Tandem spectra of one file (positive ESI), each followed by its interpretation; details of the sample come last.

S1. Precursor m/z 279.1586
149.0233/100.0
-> [M+H]+ of C16H22O4; a weak lead is Dibutyl phthalate, CCCCOC(=O)c1ccccc1C(=O)OCCCC or something close to it. Likely class: Benzene and substituted derivatives. Confidence 0.52. It comes off at 9.2 min.
Structure candidates for C16H22O4 [M+H]+, most likely first: Dibutyl phthalate, CCCCOC(=O)c1ccccc1C(=O)OCCCC (0.52) | Diisobutyl phthalate, CC(C)COC(=O)c1ccccc1C(=O)OCC(C)C (0.07) | MEHP, CCCCC(CC)COC(=O)c1ccccc1C(=O)O (0.05) | not listed (0.36)
Fragment ions: 149.0233: C8H5O3+ (C8H18O lost)

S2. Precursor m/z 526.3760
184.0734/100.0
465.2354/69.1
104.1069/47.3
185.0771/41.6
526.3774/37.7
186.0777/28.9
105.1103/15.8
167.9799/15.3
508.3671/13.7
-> Ion formula probably C26H55NO7P+. What was isolated is the M+2 isotope of that ion. It comes off at 9.3 min.

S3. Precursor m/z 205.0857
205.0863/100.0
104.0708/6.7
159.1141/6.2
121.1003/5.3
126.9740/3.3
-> Ion formula probably C12H13O3+. This scan alone may not settle the call. It comes off at 9.4 min.

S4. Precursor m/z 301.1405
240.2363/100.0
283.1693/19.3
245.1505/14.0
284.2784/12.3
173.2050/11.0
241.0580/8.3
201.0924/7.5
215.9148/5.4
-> The ion is C16H22NaO4+. Another ion of the same compound would help confirm this. It comes off at 9.6 min.

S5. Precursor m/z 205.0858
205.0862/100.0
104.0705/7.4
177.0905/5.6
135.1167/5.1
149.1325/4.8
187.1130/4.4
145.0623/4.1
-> Ion formula probably C12H13O3+. This scan alone may not settle the call. It comes off at 9.7 min.

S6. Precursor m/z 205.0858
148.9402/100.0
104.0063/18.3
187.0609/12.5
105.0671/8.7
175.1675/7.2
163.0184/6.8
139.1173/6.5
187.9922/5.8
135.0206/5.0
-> Ion formula probably C12H13O3+. This scan alone may not settle the call. Much of the strong signal is not assigned to this ion. It comes off at 9.7 min.

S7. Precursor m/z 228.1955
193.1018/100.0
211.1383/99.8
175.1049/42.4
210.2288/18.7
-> Ion formula probably C13H26NO2+. This scan alone may not settle the call. Much of the strong signal is not assigned to this ion. It comes off at 9.7 min.

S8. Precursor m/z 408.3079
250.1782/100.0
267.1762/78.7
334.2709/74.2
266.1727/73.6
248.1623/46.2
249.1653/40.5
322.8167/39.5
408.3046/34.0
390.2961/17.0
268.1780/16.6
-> Ion formula probably C22H43NNaO4+. Another ion of the same compound would help confirm this. Confidence 0.83. It comes off at 9.8 min.
Fragment ions: 248.1623: C13H23NNaO2+ (C9H20O2 lost) | 250.1782: C13H25NNaO2+ (C9H18O2 lost) | 266.1727: C13H25NNaO3+ (C9H18O lost) | 334.2709: C19H37NNaO2+ (C3H6O2 lost) | 408.3046: precursor

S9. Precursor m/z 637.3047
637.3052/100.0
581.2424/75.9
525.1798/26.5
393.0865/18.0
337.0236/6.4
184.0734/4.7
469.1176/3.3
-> [M+H]+ of C33H50O8P2; best candidate, uncertain: CC(C)(C)c1ccc(OP2(=O)OCC3(CO2)COP(=O)(Oc2ccc(C(C)(C)C)cc2C(C)(C)C)OC3)c(C(C)(C)C)c1. This scan alone may not settle the call. Confidence 0.60. It comes off at 9.8 min.
Structure candidates for C33H50O8P2 [M+H]+, most likely first: CC(C)(C)c1ccc(OP2(=O)OCC3(CO2)COP(=O)(Oc2ccc(C(C)(C)C)cc2C(C)(C)C)OC3)c(C(C)(C)C)c1 (0.60) | not listed (0.40)
Fragment ions: 337.0236: C11H15O8P2+ | 393.0865: C15H23O8P2+ | 469.1176: C21H27O8P2+ (C12H24 lost) | 525.1798: C25H35O8P2+ (C8H16 lost) | 581.2424: C29H43O8P2+ (C4H8 lost) | 637.3052: precursor

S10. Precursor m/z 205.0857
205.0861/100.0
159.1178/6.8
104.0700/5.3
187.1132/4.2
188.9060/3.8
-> Ion formula probably C12H13O3+. This scan alone may not settle the call. It comes off at 9.8 min.

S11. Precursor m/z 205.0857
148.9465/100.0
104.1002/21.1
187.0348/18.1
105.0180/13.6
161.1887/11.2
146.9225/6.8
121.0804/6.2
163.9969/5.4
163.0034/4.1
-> The ion is C12H13O3+. This scan alone may not settle the call. Much of the strong signal is not assigned to this ion. It comes off at 9.9 min.

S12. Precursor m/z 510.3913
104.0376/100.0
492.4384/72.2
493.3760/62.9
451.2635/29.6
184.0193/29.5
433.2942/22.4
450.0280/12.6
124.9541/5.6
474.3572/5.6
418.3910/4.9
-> Ion formula probably C26H57NO6P+. This scan alone may not settle the call. Much of the strong signal is not assigned to this ion. It comes off at 10.0 min.

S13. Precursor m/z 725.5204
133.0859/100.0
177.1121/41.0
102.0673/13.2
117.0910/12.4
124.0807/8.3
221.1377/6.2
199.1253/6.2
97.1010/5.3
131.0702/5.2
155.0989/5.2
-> By mass alone: 133.0859 C6H13O3+, 131.0702 C6H11O3+, 117.0910 C6H13O2+, 97.1010 C7H13+. Possible markers: 133.0859 (polyethylene glycol unit). It comes off at 10.0 min.

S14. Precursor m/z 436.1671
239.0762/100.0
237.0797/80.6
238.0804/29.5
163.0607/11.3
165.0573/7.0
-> Ion formula probably C24H23FN3O4+. This scan alone may not settle the call. It comes off at 10.1 min.

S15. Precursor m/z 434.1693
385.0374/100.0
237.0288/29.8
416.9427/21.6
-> Ion formula probably C22H26F2N3O2S+. This scan alone may not settle the call. Much of the strong signal is not assigned to this ion. It comes off at 10.1 min.

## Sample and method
Species: Homo sapiens
Acquired on: LTQ Velos ETD
Material: blood plasma
Clinical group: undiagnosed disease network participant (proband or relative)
Method: LC-MS/MS lipidomics positive mode
Project: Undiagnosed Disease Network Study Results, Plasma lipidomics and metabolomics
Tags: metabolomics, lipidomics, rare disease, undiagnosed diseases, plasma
